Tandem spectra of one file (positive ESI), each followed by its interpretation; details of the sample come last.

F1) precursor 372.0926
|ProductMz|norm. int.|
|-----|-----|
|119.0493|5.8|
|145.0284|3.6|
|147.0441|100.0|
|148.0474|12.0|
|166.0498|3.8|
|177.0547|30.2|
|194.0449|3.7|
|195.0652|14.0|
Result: Ion formula probably C15H18NO10+. Eluted at 114 s.
Peak assignments: 119.0493 = C8H7O+ | 147.0441 = C9H7O2+ | 177.0547 = C10H9O3+ | 195.0652 = C10H11O4+

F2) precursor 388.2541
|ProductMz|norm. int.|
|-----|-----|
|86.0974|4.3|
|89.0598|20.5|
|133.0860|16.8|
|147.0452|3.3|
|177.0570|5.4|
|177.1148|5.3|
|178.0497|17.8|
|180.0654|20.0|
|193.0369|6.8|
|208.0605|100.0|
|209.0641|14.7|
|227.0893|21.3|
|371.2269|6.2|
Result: Ion formula C16H38NO9+; adduct and structure open. Eluted at 114 s.

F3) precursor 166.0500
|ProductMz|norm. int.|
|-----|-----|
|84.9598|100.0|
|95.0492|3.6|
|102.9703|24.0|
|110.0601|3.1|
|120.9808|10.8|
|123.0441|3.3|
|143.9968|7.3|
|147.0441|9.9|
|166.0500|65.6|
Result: Ion formula C8H8NO3+; adduct and structure open. May be an in-source fragment. Some main peaks are unassigned, so the spectrum may be mixed. Eluted at 114 s.

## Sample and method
Sample origin: Zea mays with Bacillus subtilis
Instrument: Q-Exactive
Preparation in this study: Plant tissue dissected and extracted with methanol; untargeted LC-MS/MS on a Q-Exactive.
Extract: methanol
Material: corn plant tissue
Treatment: Bacillus subtilis inoculation
Dataset: Corn-Bacillus Interaction V
